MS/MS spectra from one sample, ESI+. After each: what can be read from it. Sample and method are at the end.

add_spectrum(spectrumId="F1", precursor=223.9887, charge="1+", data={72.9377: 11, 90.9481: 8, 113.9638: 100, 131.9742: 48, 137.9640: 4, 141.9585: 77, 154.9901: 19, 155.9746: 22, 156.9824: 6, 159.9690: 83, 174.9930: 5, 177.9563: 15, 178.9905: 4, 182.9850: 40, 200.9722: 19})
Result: Likely inorganic or metal-containing ion. RT 7.8 min.

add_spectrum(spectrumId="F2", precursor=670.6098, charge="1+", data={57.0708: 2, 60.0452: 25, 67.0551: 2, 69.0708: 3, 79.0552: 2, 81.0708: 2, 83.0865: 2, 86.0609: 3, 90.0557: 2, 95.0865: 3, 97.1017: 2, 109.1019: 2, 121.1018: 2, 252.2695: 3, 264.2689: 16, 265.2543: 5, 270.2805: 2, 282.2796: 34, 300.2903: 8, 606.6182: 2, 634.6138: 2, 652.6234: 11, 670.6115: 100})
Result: Small ions: 121.1018 C9H13+, 109.1019 C8H13+, 97.1017 C7H13+, 95.0865 C7H11+, 86.0609 C4H8NO+, 83.0865 C6H11+, 81.0708 C6H9+, 79.0552 C6H7+, 69.0708 C5H9+, 67.0551 C5H7+, 60.0452 C2H6NO+, 57.0708 C4H9+. Ranked ion formulas (unconfirmed): C39H80N3O5+ 0.16. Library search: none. RT 7.6 min.

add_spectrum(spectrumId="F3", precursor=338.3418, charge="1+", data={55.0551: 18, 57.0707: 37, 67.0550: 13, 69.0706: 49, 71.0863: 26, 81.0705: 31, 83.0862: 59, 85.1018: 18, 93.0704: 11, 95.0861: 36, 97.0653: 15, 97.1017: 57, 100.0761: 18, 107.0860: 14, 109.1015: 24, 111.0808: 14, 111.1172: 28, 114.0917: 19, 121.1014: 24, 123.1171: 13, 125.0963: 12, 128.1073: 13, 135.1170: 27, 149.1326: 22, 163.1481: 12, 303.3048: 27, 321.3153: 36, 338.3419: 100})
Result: C22H44NO+; most likely C22H43NO as [M+H]+. No structure assigned. Class: Fatty Acyls. RT 7.1 min.
Peak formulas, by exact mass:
  338.3419 C22H44NO+ precursor
  321.3153 C22H41O+
  303.3048 C22H39+
  163.1481 C12H19+
  149.1326 C11H17+
  135.1170 C10H15+
  128.1073 C7H14NO+
  125.0963 C8H13O+
  123.1171 C9H15+
  121.1014 C9H13+
  114.0917 C6H12NO+
  111.1172 C8H15+
  111.0808 C7H11O+
  109.1015 C8H13+
  107.0860 C8H11+
  100.0761 C5H10NO+
  97.1017 C7H13+
  97.0653 C6H9O+
  95.0861 C7H11+
  93.0704 C7H9+
  85.1018 C6H13+
  83.0862 C6H11+
  81.0705 C6H9+
  71.0863 C5H11+
  69.0706 C5H9+
  67.0550 C5H7+
  57.0707 C4H9+
  55.0551 C4H7+

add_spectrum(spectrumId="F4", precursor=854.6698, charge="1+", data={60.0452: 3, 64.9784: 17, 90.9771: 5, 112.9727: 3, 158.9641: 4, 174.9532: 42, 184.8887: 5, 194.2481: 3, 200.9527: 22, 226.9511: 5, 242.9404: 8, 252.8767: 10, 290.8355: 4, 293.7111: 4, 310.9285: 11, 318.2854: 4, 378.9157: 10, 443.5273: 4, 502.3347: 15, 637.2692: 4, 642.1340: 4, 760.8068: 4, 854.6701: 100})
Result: Ion formula C47H93NNaO10+; adduct and structure open. This ion alone may not settle the call. RT 7.7 min.

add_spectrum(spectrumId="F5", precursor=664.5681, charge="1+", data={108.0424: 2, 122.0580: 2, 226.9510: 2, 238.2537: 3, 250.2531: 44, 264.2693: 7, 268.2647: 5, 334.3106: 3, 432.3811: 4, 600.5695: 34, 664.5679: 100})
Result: C39H79NNaO3S+; most likely C39H79NO3S as [M+Na]+. No structure assigned. This ion alone may not settle the call. RT 7.6 min.
Peak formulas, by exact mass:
  664.5679 C39H79NNaO3S+ precursor
  600.5695 C38H75NNaO2+
  432.3811 C26H51NNaO2+
  268.2647 C17H34NO+
  264.2693 C18H34N+
  250.2531 C17H32N+
  238.2537 C16H32N+
  122.0580 C5H9NNaO+
  108.0424 C4H7NNaO+

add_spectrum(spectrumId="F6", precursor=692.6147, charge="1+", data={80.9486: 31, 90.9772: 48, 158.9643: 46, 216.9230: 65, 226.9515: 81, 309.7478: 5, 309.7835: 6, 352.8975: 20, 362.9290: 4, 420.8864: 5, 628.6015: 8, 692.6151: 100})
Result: Ion formula C41H83NNaO5+; adduct and structure open. This ion alone may not settle the call. Some main peaks are unassigned, so the spectrum may be mixed. RT 7.2 min.

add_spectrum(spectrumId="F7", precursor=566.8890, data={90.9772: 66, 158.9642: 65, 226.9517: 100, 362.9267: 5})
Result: Likely inorganic or metal-containing ion. RT 7.2 min.

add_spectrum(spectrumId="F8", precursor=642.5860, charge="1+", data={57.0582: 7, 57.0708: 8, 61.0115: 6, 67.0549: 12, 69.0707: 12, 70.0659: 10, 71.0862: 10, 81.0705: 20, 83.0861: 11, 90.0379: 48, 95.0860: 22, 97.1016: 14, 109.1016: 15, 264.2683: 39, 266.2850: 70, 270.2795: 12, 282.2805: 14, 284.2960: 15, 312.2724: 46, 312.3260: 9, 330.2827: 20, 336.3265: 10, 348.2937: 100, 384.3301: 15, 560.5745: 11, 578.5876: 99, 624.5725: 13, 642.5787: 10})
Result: C39H80NO3S+; most likely C39H79NO3S as [M+H]+. No structure assigned. RT 7.6 min.
Peak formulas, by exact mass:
  578.5876 C38H76NO2+
  384.3301 C23H46NOS+
  348.2937 C19H42NO2S+
  336.3265 C22H42NO+
  330.2827 C19H40NOS+
  312.3260 C20H42NO+
  312.2724 C19H38NS+
  284.2960 C18H38NO+
  282.2805 C18H36NO+
  270.2795 C17H36NO+
  266.2850 C18H36N+
  264.2683 C18H34N+
  109.1016 C8H13+
  97.1016 C7H13+
  95.0860 C7H11+
  90.0379 C3H8NS+
  83.0861 C6H11+
  81.0705 C6H9+
  71.0862 C5H11+
  70.0659 C4H8N+
  69.0707 C5H9+
  67.0549 C5H7+
  61.0115 C2H5S+
  57.0708 C4H9+

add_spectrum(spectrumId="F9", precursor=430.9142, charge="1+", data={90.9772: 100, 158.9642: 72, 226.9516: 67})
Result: Reads as salt cluster ion (C6H6O12Na7+). RT 7.5 min.

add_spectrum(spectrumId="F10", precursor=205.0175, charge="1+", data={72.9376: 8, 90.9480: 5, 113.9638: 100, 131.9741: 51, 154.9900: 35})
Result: Likely inorganic or metal-containing ion. RT 7.8 min.

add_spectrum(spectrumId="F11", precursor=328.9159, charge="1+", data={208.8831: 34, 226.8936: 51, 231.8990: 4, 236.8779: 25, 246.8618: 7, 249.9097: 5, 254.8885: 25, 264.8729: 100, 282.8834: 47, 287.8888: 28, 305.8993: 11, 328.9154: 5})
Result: Likely inorganic or metal-containing ion. RT 7.8 min.

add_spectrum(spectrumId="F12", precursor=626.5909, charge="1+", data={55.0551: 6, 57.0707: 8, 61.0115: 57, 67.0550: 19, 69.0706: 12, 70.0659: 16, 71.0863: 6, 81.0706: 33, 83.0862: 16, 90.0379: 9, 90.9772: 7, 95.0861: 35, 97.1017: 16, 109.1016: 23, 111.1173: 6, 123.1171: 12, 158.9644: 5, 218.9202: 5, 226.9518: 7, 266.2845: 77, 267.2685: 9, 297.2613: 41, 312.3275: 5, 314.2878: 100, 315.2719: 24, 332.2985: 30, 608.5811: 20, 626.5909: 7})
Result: Tentative composition C39H80NO2S+. RT 7.0 min.
Candidates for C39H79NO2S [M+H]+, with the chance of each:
  CCCCCCCCCCCCCCCCCCCC(=O)NC(CSC)C(O)CCCCCCCCCCCCCCC (in silico) (0.12)
  other (0.88)
Peak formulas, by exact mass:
  626.5909 C39H80NO2S+ precursor
  608.5811 C39H78NOS+
  332.2985 C19H42NOS+
  315.2719 C19H39OS+
  314.2878 C19H40NS+
  312.3275 C20H42NO+
  297.2613 C19H37S+
  267.2685 C18H35O+
  266.2845 C18H36N+
  123.1171 C9H15+
  111.1173 C8H15+
  109.1016 C8H13+
  97.1017 C7H13+
  95.0861 C7H11+
  90.0379 C3H8NS+
  83.0862 C6H11+
  81.0706 C6H9+
  71.0863 C5H11+
  70.0659 C4H8N+
  69.0706 C5H9+
  67.0550 C5H7+
  61.0115 C2H5S+
  57.0707 C4H9+
  55.0551 C4H7+

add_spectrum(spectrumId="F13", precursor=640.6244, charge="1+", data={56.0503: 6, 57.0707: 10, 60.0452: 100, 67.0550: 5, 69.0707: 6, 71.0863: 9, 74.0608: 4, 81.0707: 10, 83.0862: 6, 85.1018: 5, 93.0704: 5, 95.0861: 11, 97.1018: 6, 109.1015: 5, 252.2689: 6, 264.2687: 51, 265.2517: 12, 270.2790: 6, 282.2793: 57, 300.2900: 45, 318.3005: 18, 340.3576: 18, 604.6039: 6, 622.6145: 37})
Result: Tentatively the lipid Cer 40:0;O3 (C40H81NO4, [M+H]+). RT 7.1 min.
Peak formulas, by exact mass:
  622.6145 C40H80NO3+
  604.6039 C40H78NO2+
  340.3576 C22H46NO+
  318.3005 C18H40NO3+
  300.2900 C18H38NO2+
  282.2793 C18H36NO+
  270.2790 C17H36NO+
  264.2687 C18H34N+
  252.2689 C17H34N+
  109.1015 C8H13+
  97.1018 C7H13+
  95.0861 C7H11+
  93.0704 C7H9+
  85.1018 C6H13+
  83.0862 C6H11+
  81.0707 C6H9+
  74.0608 C3H8NO+
  71.0863 C5H11+
  69.0707 C5H9+
  67.0550 C5H7+
  60.0452 C2H6NO+
  57.0707 C4H9+
  56.0503 C3H6N+

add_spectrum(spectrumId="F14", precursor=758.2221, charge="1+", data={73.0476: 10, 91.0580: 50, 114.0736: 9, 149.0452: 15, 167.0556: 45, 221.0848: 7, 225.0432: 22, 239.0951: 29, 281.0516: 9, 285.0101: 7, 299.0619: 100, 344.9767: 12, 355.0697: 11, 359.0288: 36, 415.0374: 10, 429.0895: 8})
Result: Likely siloxane background ion. RT 7.2 min.

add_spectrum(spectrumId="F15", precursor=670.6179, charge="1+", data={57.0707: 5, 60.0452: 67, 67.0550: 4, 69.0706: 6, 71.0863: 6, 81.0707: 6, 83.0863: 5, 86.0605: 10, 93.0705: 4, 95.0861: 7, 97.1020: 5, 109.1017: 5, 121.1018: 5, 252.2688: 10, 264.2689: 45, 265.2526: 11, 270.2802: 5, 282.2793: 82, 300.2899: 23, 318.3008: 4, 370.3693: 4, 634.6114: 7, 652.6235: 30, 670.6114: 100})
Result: Small ions: 121.1018 C9H13+, 109.1017 C8H13+, 97.1020 C7H13+, 95.0861 C7H11+, 86.0605 C4H8NO+, 83.0863 C6H11+, 81.0707 C6H9+, 71.0863 C5H11+, 69.0706 C5H9+, 60.0452 C2H6NO+, 57.0707 C4H9+. Ranked ion formulas (unconfirmed): C44H80NO3+ 0.40. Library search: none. RT 7.5 min.

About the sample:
Acquired on: Q Exactive
Run type: blank
Project: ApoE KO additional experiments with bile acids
